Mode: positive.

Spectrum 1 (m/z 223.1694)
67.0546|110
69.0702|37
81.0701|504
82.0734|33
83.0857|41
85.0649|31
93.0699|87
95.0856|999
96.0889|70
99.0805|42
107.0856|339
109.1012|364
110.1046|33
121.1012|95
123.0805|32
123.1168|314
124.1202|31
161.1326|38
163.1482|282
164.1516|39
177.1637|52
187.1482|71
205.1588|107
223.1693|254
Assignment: C14H23O2+; most likely C14H22O2 as [M+H]+. No structure assigned. Estimated probability 0.80. Elutes at 2.1 min.
Peak assignments: 67.0546 C5H7+ (loss of C9H16O2); 81.0701 C6H9+ (loss of C8H14O2); 83.0857 C6H11+ (loss of C8H12O2); 93.0699 C7H9+ (loss of C7H14O2); 95.0856 C7H11+ (loss of C7H12O2); 99.0805 C6H11O+ (loss of C8H12O); 107.0856 C8H11+ (loss of C6H12O2); 109.1012 C8H13+ (loss of C6H10O2); 123.1168 C9H15+ (loss of C5H8O2); 163.1482 C12H19+ (loss of C2H4O2); 177.1637 C13H21+ (loss of CH2O2); 187.1482 C14H19+ (loss of 2 H2O); 205.1588 C14H21O+ (loss of H2O); 223.1693 C14H23O2+ precursor

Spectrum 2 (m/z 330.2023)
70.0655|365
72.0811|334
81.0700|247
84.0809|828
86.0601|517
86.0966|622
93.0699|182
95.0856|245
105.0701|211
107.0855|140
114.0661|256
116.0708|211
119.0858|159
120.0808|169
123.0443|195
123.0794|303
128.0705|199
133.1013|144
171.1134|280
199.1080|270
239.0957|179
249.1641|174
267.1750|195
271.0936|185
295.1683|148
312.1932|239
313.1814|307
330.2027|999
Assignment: Tentative composition C15H28N3O5+. Estimated probability 0.80. Elutes at 2.3 min.
Peak assignments: 70.0655 C4H8N+; 72.0811 C4H10N+; 81.0700 C6H9+; 84.0809 C5H10N+; 86.0601 C4H8NO+; 86.0966 C5H12N+; 93.0699 C7H9+; 95.0856 C7H11+; 105.0701 C8H9+; 107.0855 C8H11+; 114.0661 C4H8N3O+; 116.0708 C5H10NO2+; 119.0858 C9H11+; 120.0808 C8H10N+; 123.0443 C7H7O2+; 128.0705 C6H10NO2+; 171.1134 C8H15N2O2+ (loss of C7H13NO3); 199.1080 C9H15N2O3+ (loss of C6H13NO2); 312.1932 C15H26N3O4+ (loss of H2O); 330.2027 C15H28N3O5+ precursor

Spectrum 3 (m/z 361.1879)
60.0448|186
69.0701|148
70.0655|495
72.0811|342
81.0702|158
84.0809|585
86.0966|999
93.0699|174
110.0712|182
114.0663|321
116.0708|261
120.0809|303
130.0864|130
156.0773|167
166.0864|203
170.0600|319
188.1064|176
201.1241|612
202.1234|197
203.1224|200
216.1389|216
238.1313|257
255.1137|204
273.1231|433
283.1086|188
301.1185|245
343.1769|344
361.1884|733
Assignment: Losses from the precursor: H2O to 343.1769. Small ions: 120.0809 C8H10N+, 116.0708 C5H10NO2+, 93.0699 C7H9+, 86.0966 C5H12N+, 84.0809 C5H10N+, 81.0702 C6H9+, 72.0811 C4H10N+, 70.0655 C4H8N+, 69.0701 C5H9+, 60.0448 C2H6NO+. Possible markers: 120.0809 (phenylalanine immonium), 86.0966 (leucine or isoleucine immonium), 84.0809 (lysine or pipecolate immonium). Tentative formulas, best first: C18H25N4O4+, score 0.26. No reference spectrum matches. Elutes at 2.3 min.

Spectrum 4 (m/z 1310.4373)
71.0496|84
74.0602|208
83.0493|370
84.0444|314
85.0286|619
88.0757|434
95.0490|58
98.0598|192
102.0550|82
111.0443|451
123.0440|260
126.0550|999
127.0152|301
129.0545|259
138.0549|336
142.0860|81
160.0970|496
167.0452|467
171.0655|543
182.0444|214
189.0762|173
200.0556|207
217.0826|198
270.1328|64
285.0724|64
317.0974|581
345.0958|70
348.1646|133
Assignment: Small ions: 102.0550 C4H8NO2+, 88.0757 C4H10NO+, 85.0286 C4H5O2+, 84.0444 C4H6NO+, 74.0602 C3H8NO+. Possible markers: 84.0444 (glutamate or glutamine fragment). No formula scored well. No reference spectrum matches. Elutes at 2.1 min.

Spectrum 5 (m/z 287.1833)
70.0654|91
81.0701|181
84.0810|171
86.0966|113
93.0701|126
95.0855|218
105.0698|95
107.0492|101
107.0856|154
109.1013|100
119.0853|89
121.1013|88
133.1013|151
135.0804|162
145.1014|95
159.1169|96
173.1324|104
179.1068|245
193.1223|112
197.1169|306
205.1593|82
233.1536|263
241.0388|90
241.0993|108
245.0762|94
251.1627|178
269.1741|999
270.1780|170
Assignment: Losses from the precursor: H2O to 269.1741, 2 H2O to 251.1627. Small ions: 173.1324 C13H17+, 159.1169 C12H15+, 119.0853 C9H11+, 109.1013 C8H13+, 107.0856 C8H11+, 105.0698 C8H9+, 95.0855 C7H11+, 93.0701 C7H9+, 86.0966 C5H12N+, 84.0810 C5H10N+, 81.0701 C6H9+, 70.0654 C4H8N+. Possible markers: 84.0810 (lysine or pipecolate immonium). No formula scored well. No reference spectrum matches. Elutes at 2.2 min.

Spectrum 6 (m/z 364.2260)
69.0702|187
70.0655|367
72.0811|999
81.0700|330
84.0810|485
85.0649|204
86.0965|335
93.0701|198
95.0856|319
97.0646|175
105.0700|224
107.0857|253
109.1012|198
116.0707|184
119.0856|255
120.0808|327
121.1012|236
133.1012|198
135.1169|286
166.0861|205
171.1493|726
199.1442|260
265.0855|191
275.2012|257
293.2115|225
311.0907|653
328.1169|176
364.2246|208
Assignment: Small ions: 135.1169 C10H15+, 120.0808 C8H10N+, 119.0856 C9H11+, 116.0707 C5H10NO2+, 109.1012 C8H13+, 107.0857 C8H11+, 105.0700 C8H9+, 95.0856 C7H11+, 93.0701 C7H9+, 86.0965 C5H12N+, 84.0810 C5H10N+, 81.0700 C6H9+, 72.0811 C4H10N+, 70.0655 C4H8N+, 69.0702 C5H9+. Possible markers: 120.0808 (phenylalanine immonium), 86.0965 (leucine or isoleucine immonium), 84.0810 (lysine or pipecolate immonium). No formula scored well. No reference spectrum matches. Elutes at 2.3 min.

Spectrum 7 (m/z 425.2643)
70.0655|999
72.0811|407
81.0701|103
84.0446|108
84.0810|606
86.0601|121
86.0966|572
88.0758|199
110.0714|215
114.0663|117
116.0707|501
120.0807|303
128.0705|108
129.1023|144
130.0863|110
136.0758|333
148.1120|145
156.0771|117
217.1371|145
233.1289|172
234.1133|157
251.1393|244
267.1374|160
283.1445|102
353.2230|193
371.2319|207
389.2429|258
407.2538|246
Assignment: C22H37N2O6+; most likely C22H36N2O6 as [M+H]+. No structure assigned. Estimated probability 0.80. Elutes at 2.1 min.
Peak assignments: 70.0655 C4H8N+; 72.0811 C4H10N+; 81.0701 C6H9+; 84.0446 C4H6NO+; 84.0810 C5H10N+; 86.0601 C4H8NO+; 86.0966 C5H12N+; 88.0758 C4H10NO+; 116.0707 C5H10NO2+; 120.0807 C8H10N+; 128.0705 C6H10NO2+; 129.1023 C6H13N2O+; 130.0863 C6H12NO2+; 136.0758 C8H10NO+; 148.1120 C10H14N+; 233.1289 C13H17N2O2+ (loss of C9H20O4); 234.1133 C13H16NO3+ (loss of C9H21NO3); 251.1393 C13H19N2O3+ (loss of C9H18O3); 353.2230 C22H29N2O2+ (loss of H8O4); 371.2319 C22H31N2O3+ (loss of 3 H2O); 389.2429 C22H33N2O4+ (loss of 2 H2O); 407.2538 C22H35N2O5+ (loss of H2O)

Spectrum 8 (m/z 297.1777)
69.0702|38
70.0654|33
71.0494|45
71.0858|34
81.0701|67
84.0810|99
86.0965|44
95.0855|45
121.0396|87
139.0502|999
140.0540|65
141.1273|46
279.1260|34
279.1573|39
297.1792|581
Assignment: Small ions: 84.0810 C5H10N+, 81.0701 C6H9+. No formula scored well. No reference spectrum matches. Elutes at 2.3 min.

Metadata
Sample origin: Mus musculus
Mass spectrometer: Q Exactive
Study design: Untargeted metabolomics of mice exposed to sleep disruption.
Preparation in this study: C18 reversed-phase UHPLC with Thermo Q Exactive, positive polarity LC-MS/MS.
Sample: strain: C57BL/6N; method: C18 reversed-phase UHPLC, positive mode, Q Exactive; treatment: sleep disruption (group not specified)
Title: ONR MouseStudy
